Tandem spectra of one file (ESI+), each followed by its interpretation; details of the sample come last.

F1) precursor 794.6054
184.0111 (100), 184.9891 (3), 434.3948 (3), 495.4972 (3), 521.4509 (6), 523.4650 (14), 526.3159 (3), 535.4822 (3), 537.6158 (2), 549.4707 (6), 551.5446 (3), 631.6957 (2), 653.5625 (62, C40H78O4P+), 670.6764 (5), 734.6421 (2), 735.5664 (27, C44H80O6P+ (loss of C2H5NO)), 776.6697 (3), 777.8052 (2)
Identity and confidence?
Best ion formula, uncertain: C46H85NO7P+. Likely class: Glycerophospholipids. This scan alone may not settle the call. Estimated probability 0.80. Elutes at 57.0 min.

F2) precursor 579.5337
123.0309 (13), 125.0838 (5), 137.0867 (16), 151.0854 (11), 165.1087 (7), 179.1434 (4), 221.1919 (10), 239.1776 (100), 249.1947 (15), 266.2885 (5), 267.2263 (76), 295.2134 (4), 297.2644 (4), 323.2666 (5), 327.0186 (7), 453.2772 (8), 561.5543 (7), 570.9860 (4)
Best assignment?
The ion is C37H71O4+. This scan alone may not settle the call. Elutes at 57.1 min.

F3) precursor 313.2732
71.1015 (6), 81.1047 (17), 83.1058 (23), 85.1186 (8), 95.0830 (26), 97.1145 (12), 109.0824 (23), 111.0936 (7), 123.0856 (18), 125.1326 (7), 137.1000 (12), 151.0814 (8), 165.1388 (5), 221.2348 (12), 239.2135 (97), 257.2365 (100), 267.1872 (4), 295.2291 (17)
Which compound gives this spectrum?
The ion is C19H37O3+. This scan alone may not settle the call. Some main peaks are unassigned, so the spectrum may be mixed. Elutes at 57.1 min.

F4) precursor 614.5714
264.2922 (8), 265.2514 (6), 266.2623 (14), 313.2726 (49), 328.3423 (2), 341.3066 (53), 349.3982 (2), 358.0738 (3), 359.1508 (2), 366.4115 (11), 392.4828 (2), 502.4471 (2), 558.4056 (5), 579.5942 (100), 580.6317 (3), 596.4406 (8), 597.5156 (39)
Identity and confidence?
Best ion formula, uncertain: C37H76NO5+. This scan alone may not settle the call. Elutes at 57.2 min.

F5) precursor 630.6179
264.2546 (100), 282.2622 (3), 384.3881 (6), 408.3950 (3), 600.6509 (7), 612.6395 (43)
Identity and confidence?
Best ion formula, uncertain: C42H80NO2+. This scan alone may not settle the call. Some main peaks are unassigned, so the spectrum may be mixed. Elutes at 57.2 min.

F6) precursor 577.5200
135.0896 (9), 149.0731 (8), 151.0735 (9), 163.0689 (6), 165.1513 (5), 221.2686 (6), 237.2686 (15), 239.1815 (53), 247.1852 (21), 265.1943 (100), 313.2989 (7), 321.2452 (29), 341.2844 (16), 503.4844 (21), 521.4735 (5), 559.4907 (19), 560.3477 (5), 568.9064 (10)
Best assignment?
The ion is C37H69O4+. This scan alone may not settle the call. Elutes at 57.5 min.

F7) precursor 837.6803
146.9817 (11, C2H5NaO4P+), 184.0732 (13), 614.6230 (3), 654.6149 (100, C42H81NNaO2+), 778.6072 (28, C44H86NNaO6P+ (loss of C3H9N)), 837.6867 (3, C47H95N2NaO6P+ (precursor))
Which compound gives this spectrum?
Likely the lipid SM 42:1;O2 (C47H95N2O6P, [M+Na]+). Estimated probability 0.81. Elutes at 57.8 min.

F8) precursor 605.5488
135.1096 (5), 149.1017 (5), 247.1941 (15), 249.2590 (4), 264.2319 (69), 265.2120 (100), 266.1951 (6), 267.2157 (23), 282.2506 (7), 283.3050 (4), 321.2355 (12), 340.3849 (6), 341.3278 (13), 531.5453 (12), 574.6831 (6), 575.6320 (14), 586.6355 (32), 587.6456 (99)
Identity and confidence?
The ion is C39H73O4+. This scan alone may not settle the call. Some main peaks are unassigned, so the spectrum may be mixed. Elutes at 57.8 min.

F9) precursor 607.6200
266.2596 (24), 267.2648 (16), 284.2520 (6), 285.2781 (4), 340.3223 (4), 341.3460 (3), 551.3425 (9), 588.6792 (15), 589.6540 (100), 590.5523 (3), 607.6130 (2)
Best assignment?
Best ion formula, uncertain: C40H80NO2+. The selected precursor is its M+1 isotope peak. Elutes at 58.0 min.

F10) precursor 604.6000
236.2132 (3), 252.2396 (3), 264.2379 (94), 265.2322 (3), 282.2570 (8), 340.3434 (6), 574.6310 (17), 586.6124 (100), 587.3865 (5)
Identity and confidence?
Best ion formula, uncertain: C40H78NO2+. This scan alone may not settle the call. Some main peaks are unassigned, so the spectrum may be mixed. Elutes at 58.1 min.

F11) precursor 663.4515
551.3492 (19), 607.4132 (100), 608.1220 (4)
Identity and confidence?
The ion is C42H64O4P+. This scan alone may not settle the call. Some main peaks are unassigned, so the spectrum may be mixed. Elutes at 58.1 min.

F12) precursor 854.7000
184.0182 (45), 185.0016 (3), 711.7019 (5, C49H91O2+), 712.7088 (14), 713.6793 (100, C48H89O3+), 714.3250 (4), 794.6399 (21, C47H89NO6P+ (loss of C3H8O)), 795.6234 (20, C47H88O7P+ (loss of C3H9N))
Annotation?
Likely formula C50H96NO7P ([M+H]+, ion C50H97NO7P+). This scan alone may not settle the call. Estimated probability 0.79. Elutes at 58.2 min.

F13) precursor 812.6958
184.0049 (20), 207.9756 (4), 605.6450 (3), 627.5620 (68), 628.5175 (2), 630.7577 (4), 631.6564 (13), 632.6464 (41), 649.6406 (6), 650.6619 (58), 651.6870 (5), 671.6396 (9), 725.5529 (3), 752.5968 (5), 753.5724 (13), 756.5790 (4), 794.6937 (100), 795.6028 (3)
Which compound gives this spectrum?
The ion is C48H94NO8+. Elutes at 58.2 min.

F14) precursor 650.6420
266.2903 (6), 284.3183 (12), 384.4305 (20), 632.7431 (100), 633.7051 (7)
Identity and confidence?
Likely inorganic or metal-containing ion. Estimated probability 0.80. Elutes at 58.2 min.

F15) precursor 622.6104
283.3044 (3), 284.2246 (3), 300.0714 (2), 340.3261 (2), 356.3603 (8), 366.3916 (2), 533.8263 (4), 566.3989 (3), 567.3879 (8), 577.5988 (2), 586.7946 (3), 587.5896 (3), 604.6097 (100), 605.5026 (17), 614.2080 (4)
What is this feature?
The ion is C40H80NO3+. This scan alone may not settle the call. Some main peaks are unassigned, so the spectrum may be mixed. Elutes at 58.3 min.

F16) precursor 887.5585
269.2540 (3), 282.9833 (40, C5H9NaO10P+), 341.3706 (5), 343.3215 (4), 502.5402 (4), 503.4553 (4), 603.3696 (4), 604.6573 (2), 605.5767 (22), 606.4871 (2), 623.3627 (3), 627.5947 (100), 628.8037 (2), 645.6370 (2), 827.9532 (3), 869.1181 (5), 869.9630 (14), 870.8873 (3)
What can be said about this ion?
Likely formula C45H85O13P ([M+Na]+, ion C45H85NaO13P+). Likely class: Glycerophospholipids. This scan alone may not settle the call. Estimated probability 0.93. Elutes at 58.3 min.

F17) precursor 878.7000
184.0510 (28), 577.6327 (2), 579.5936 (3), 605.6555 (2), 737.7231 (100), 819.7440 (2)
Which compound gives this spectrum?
Best ion formula, uncertain: C52H97NO7P+. This scan alone may not settle the call. Elutes at 58.4 min.

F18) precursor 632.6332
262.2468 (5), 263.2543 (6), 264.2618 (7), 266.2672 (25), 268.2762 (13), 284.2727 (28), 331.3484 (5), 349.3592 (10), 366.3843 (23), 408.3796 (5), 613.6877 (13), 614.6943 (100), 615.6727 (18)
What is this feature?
The ion is C42H82NO2+. This scan alone may not settle the call. Elutes at 58.5 min.

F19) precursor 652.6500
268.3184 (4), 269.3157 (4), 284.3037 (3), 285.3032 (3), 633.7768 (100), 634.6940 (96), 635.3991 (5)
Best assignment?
Best ion formula, uncertain: C42H84NO3+. The selected precursor is its M+2 isotope peak. Elutes at 58.6 min.

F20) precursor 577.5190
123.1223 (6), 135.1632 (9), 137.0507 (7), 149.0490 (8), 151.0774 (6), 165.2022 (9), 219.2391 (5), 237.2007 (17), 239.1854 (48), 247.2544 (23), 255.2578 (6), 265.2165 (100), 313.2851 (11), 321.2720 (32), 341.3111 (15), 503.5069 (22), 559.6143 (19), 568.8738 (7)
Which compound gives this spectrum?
Best ion formula, uncertain: C37H69O4+. Elutes at 58.6 min.

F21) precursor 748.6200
184.0148 (100, C7H7NO3P+), 184.9757 (7), 186.0112 (2), 364.2465 (29), 385.2657 (13), 390.2360 (2), 563.5929 (3), 607.5989 (16), 730.5857 (6)
What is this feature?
Likely the lipid PE O-37:0 (C42H86NO7P, [M+H]+). This scan alone may not settle the call. Estimated probability 0.71. Elutes at 58.8 min.

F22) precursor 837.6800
146.9818 (13, C2H5NaO4P+), 184.0733 (32), 185.0767 (4), 614.6250 (3), 654.6156 (100), 778.6078 (22, C44H86NNaO6P+ (loss of C3H9N))
Which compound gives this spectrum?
Likely the lipid SM 42:1;O2 (C47H95N2O6P, [M+Na]+). Estimated probability 0.81. Elutes at 59.0 min.

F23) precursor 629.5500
159.0681 (3), 163.1266 (3), 189.1311 (2), 203.1395 (2), 264.2648 (9), 267.3332 (5), 269.2562 (2), 271.2745 (9), 289.2304 (7), 327.3409 (3), 341.2850 (100, C24H37O+), 342.2888 (41), 343.2867 (23), 345.2679 (23), 555.6451 (3), 573.5153 (2), 611.6051 (10), 612.5537 (8)
Annotation?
Best ion formula, uncertain: C41H73O4+. Estimated probability 0.60. Elutes at 59.0 min.

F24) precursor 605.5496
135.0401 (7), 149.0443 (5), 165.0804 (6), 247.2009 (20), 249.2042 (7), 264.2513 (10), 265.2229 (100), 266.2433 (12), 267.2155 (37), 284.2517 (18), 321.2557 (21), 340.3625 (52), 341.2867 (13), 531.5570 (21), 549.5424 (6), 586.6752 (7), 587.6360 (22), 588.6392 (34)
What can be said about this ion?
Best ion formula, uncertain: C39H73O4+. Some main peaks are unassigned, so the spectrum may be mixed. Elutes at 59.1 min.

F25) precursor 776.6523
184.0128 (100), 184.9436 (6), 385.2591 (9), 387.2860 (3), 390.2868 (6), 392.2867 (24), 577.6111 (3), 591.5797 (11), 635.6325 (10, C42H83O3+), 758.6129 (5)
Which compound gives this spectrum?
Best ion formula, uncertain: C44H91NO7P+. Likely class: Glycerophospholipids. This scan alone may not settle the call. Estimated probability 0.89. Elutes at 59.2 min.

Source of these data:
Organism: Homo sapiens
Acquired on: LTQ Orbitrap Velos
Preparation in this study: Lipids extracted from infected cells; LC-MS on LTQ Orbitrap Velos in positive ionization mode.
Strain: 2B4
Material: cells
Treatment: icSARS-CoV delta ORF6 mutant infection
Time: 24 h post-infection
Method: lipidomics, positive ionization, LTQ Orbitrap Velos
Dose: MOI 5
Data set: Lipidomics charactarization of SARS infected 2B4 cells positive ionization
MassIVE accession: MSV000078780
